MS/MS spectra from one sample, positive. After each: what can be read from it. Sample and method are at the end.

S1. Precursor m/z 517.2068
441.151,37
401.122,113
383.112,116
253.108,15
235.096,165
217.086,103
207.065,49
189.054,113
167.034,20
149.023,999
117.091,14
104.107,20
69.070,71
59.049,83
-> C27H33O10+; most likely C27H32O10 as [M+H]+. No structure assigned. Observed at 16.9 min.
Peaks: 59.049 = C3H7O+; 69.070 = C5H9+; 149.023 = C8H5O3+; 189.054 = C11H9O3+; 207.065 = C11H11O4+; 217.086 = C13H13O3+; 235.096 = C13H15O4+; 383.112 = C21H19O7+; 401.122 = C21H21O8+

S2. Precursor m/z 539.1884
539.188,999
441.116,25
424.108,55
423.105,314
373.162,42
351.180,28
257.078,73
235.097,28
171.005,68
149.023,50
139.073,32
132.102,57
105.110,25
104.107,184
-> C27H32NaO10+; most likely C27H32O10 as [M+Na]+. No structure assigned. Observed at 16.9 min.
Peaks: 139.073 = C6H12NaO2+; 149.023 = C8H5O3+; 235.097 = C13H15O4+; 257.078 = C13H14NaO4+; 351.180 = C19H27O6+; 373.162 = C19H26NaO6+; 423.105 = C21H20NaO8+; 441.116 = C21H22NaO9+ loss of C6H10O; 539.188 = C27H32NaO10+ (precursor)

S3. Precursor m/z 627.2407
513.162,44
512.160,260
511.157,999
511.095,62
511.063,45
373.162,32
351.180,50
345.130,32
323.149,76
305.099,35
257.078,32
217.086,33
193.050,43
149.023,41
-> C31H40NaO12+; most likely C31H40O12 as [M+Na]+. No structure assigned. Class: Benzene and substituted derivatives. Observed at 16.9 min.
Peaks: 149.023 = C8H5O3+; 193.050 = C10H9O4+; 323.149 = C17H23O6+; 351.180 = C19H27O6+; 511.157 = C25H28NaO10+

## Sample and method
Source given for the study: environmental samples
Acquired on: Q Exactive
Study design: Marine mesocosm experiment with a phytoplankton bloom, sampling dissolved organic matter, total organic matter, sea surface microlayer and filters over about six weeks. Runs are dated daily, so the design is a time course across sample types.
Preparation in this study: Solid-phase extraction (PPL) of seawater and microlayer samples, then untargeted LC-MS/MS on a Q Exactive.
Material: total organic matter
Setting: seaspray mesocosm
Extract: solid-phase extraction (PPL)
Dataset: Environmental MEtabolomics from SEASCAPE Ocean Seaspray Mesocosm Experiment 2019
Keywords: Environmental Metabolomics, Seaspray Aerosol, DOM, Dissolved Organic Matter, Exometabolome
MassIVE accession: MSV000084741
